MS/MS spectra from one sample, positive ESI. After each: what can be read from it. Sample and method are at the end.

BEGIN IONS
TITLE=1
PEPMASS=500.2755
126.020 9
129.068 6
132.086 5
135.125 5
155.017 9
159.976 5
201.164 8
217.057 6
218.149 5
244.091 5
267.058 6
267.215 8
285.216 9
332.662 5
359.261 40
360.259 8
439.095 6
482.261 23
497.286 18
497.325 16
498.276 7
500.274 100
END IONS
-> Ion formula probably C25H43NO7P+. RT = 409 s

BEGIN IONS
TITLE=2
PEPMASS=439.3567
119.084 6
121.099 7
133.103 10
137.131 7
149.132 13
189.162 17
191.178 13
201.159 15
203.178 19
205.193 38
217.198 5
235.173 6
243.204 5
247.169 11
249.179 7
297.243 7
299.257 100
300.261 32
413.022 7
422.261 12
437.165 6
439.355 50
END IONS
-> The ion is C30H47O2+. RT = 413 s

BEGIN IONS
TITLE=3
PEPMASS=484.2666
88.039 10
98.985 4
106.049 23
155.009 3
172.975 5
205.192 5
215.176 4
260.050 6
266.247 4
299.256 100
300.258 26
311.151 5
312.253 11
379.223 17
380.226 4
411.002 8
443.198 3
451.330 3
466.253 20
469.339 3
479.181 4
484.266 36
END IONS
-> A weak lead: LPS 15:0, C21H42NO9P, [M+H]+. Confidence 0.52. RT = 414 s.
Peaks:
484.266 precursor
466.253 C21H41NO8P+ loss of H2O
379.223 C18H36O6P+
312.253 C18H34NO3+
299.256 C18H35O3+
266.247 C17H32NO+
205.192 C15H25+
106.049 C3H8NO3+
98.985 H4O4P+
88.039 C3H6NO2+

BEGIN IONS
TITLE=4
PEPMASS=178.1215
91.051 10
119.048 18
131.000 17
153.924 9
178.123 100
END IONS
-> The ion is C11H16NO+. RT = 419 s

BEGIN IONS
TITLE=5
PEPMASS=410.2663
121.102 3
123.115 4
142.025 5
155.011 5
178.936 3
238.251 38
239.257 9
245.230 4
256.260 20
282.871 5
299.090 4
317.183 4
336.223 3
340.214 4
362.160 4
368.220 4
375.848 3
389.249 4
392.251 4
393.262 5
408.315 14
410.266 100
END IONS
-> A weak lead: LPE O-14:1, C19H40NO6P, [M+H]+. Confidence 0.65. RT = 412 s.
Peaks:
410.266 precursor
392.251 C19H39NO5P+ loss of H2O
368.220 C16H35NO6P+ loss of C3H6
317.183 C16H30O4P+ loss of C3H11NO2
256.260 C16H34NO+
238.251 C16H32N+
142.025 C2H9NO4P+
123.115 C9H15+
121.102 C9H13+

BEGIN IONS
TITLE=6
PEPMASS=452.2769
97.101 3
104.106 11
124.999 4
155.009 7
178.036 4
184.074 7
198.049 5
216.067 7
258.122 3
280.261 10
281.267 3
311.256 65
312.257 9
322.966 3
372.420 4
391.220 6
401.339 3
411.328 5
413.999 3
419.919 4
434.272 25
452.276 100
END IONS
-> Ion formula probably C21H43NO7P+. Likely class: Glycerophospholipids. Confidence 0.79. RT = 413 s.
Peaks:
452.276 precursor
391.220 C19H36O6P+ loss of C2H7NO
311.256 C19H35O3+
280.261 C18H34NO+
184.074 C12H10NO+
155.009 C3H8O5P+
124.999 C2H6O4P+
104.106 C5H14NO+
97.101 C7H13+

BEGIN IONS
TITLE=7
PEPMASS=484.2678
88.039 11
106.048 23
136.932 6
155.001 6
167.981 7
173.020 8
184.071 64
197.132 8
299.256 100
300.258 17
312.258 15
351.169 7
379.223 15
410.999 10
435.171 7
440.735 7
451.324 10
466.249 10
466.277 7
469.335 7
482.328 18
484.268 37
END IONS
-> A weak lead: LPS 15:0, C21H42NO9P, [M+H]+. Confidence 0.62. RT = 415 s.
Peaks:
484.268 precursor
466.249 C21H41NO8P+ loss of H2O
379.223 C18H36O6P+
351.169 C19H28O4P+
299.256 C18H35O3+
197.132 C15H17+
184.071 C5H15NO4P+
106.048 C3H8NO3+
88.039 C3H6NO2+

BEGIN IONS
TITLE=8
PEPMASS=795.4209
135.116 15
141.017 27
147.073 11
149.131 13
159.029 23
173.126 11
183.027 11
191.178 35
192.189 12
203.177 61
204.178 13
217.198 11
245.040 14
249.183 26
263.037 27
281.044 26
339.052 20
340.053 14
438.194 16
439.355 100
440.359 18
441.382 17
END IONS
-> Tentatively Betavulgaroside IV, CC1(C)CCC2(C(=O)O)CCC3(C)C(=CCC4C5(C)CCC(OC6OC(C(=O)O)C(O)C(OC(OCC(=O)O)C(O)C(=O)O)C6O)C(C)(C)C5CCC43C)C2C1 or a related isomer (C41H62O15, [M+H]+). This scan alone may not settle the call. Confidence 0.62. RT = 412 s.
Peaks:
439.355 C30H47O2+
339.052 C11H15O12+
281.044 C16H9O5+
263.037 C9H11O9+
249.183 C16H25O2+
245.040 C13H9O5+
203.177 C15H23+
191.178 C14H23+
183.027 C8H7O5+
159.029 C6H7O5+
149.131 C11H17+
141.017 C6H5O4+
135.116 C10H15+
Structure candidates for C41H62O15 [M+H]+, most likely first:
Betavulgaroside IV, CC1(C)CCC2(C(=O)O)CCC3(C)C(=CCC4C5(C)CCC(OC6OC(C(=O)O)C(O)C(OC(OCC(=O)O)C(O)C(=O)O)C6O)C(C)(C)C5CCC43C)C2C1, p=0.62
none of these, p=0.38

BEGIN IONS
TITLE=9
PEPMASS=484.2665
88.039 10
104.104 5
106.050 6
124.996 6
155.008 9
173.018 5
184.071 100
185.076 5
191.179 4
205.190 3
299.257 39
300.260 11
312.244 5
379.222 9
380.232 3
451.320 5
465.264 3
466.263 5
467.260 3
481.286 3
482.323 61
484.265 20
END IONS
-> A weak lead: LPS 15:0, C21H42NO9P, [M+H]+. Confidence 0.64. RT = 416 s.
Peaks:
484.265 precursor
379.222 C18H36O6P+
299.257 C18H35O3+
184.071 C5H15NO4P+
173.018 C3H10O6P+
155.008 C3H8O5P+
106.050 C3H8NO3+
104.104 C5H14NO+
88.039 C3H6NO2+

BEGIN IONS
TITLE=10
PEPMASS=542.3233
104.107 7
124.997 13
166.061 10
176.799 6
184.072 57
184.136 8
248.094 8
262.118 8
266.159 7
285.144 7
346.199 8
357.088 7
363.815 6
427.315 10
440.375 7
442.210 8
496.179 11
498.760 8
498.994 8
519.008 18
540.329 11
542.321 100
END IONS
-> Ion formula probably C28H49NO7P+. Confidence 0.61. RT = 413 s.
Peaks:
542.321 precursor
184.072 C5H15NO4P+
166.061 C5H13NO3P+
124.997 C2H6O4P+
104.107 C5H14NO+

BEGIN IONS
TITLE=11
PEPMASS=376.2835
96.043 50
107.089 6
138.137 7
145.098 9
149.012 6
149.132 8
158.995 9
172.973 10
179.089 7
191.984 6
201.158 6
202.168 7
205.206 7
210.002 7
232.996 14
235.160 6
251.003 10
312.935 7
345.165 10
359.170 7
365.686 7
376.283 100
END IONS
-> Ion formula probably C23H38NO3+. RT = 416 s

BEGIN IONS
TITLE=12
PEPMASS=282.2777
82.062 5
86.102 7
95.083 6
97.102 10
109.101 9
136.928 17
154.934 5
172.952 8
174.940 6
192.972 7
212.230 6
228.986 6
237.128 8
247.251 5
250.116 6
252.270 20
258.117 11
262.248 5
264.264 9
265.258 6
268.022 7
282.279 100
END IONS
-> Ion formula probably C18H36NO+. RT = 414 s

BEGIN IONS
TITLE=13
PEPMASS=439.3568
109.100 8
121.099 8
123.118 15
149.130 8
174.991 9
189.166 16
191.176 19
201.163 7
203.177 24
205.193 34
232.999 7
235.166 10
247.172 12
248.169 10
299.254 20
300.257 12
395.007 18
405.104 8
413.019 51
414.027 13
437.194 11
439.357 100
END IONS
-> The ion is C30H47O2+. This scan alone may not settle the call. RT = 411 s

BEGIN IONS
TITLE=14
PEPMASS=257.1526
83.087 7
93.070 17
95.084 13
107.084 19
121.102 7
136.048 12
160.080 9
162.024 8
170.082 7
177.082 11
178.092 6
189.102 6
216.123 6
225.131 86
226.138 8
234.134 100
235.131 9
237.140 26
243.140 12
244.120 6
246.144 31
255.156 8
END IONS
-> Small ions: 121.102 C9H13+, 93.070 C7H9+, 83.087 C6H11+. RT = 404 s

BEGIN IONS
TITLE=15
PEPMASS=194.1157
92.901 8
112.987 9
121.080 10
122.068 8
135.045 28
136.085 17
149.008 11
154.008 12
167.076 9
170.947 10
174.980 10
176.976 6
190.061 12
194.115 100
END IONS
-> Ion formula probably C11H16NO2+. This scan alone may not settle the call. RT = 412 s

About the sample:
Source: Mus musculus
Acquired on: maXis
Study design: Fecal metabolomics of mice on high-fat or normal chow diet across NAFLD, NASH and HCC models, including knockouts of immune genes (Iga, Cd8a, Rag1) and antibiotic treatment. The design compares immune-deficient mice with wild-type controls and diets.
This injection: method: reverse phase C18, ESI positive, maXis Impact HD; time: 6 months; treatment: normal chow diet; antibiotics: none; strain: C57Bl/6; extract: ethanol-water (9:1); material: feces; genotype: wild type
Project: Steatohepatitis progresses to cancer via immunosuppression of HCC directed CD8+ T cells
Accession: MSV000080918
